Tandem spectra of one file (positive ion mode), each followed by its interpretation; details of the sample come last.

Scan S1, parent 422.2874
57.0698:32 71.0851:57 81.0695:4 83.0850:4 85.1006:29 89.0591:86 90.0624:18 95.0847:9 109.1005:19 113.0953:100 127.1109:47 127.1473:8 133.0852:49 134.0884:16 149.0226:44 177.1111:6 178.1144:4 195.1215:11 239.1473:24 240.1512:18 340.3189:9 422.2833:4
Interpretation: Ion formula probably C24H40NO5+. This scan alone may not settle the call. It comes off at 653 s.
Assigned peaks: m/z 57.0698 C4H9+ | m/z 71.0851 C5H11+ | m/z 81.0695 C6H9+ | m/z 83.0850 C6H11+ | m/z 85.1006 C6H13+ | m/z 95.0847 C7H11+ | m/z 109.1005 C8H13+ | m/z 113.0953 C7H13O+ | m/z 127.1109 C8H15O+ | m/z 127.1473 C9H19+ | m/z 149.0226 C8H5O3+ | m/z 195.1215 C8H19O5+ | m/z 422.2833 precursor

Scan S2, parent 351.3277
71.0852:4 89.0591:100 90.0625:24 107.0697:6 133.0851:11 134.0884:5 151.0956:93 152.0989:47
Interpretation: Tentatively 2-[2-(2-tridecoxyethoxy)ethoxy]ethanol, CCCCCCCCCCCCCOCCOCCOCCO or a related isomer (C19H40O4, [M+NH4]+). The selected precursor is its M+1 isotope peak. It comes off at 653 s.

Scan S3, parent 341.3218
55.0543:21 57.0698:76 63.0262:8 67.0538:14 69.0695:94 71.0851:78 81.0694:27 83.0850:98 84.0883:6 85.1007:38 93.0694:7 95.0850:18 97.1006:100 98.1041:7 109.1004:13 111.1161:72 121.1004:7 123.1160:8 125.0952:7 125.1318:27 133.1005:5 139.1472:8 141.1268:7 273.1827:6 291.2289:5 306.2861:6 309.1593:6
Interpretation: Ion formula probably C22H45S+. It comes off at 652 s.
Assigned peaks: m/z 55.0543 C4H7+ | m/z 57.0698 C4H9+ | m/z 63.0262 C2H7S+ | m/z 67.0538 C5H7+ | m/z 69.0695 C5H9+ | m/z 71.0851 C5H11+ | m/z 81.0694 C6H9+ | m/z 83.0850 C6H11+ | m/z 85.1007 C6H13+ | m/z 95.0850 C7H11+ | m/z 97.1006 C7H13+ | m/z 109.1004 C8H13+ | m/z 111.1161 C8H15+ | m/z 123.1160 C9H15+ | m/z 125.1318 C9H17+ | m/z 139.1472 C10H19+
Structure candidates, most likely first: 0.21 1-ethylsulfanyl-3,7,11,15-tetramethylhexadec-2-ene, CCSCC=C(C)CCCC(C)CCCC(C)CCCC(C)C as [M+H]+ | 0.07 CC(=CC[S+](C)C)CCCC(C)CCCC(C)CCCC(C)C as [M]+ | 0.72 not listed

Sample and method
Listed for the study as a whole: environmental samples, Synechococcus
Acquired on: Q Exactive Plus
Preparation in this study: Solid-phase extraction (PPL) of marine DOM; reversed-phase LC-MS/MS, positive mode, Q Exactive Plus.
Method: positive mode MS2, Q Exactive Plus
Material: algal extract
Title: DOM Inter-Laboratory-LCMS-2021-Lab030
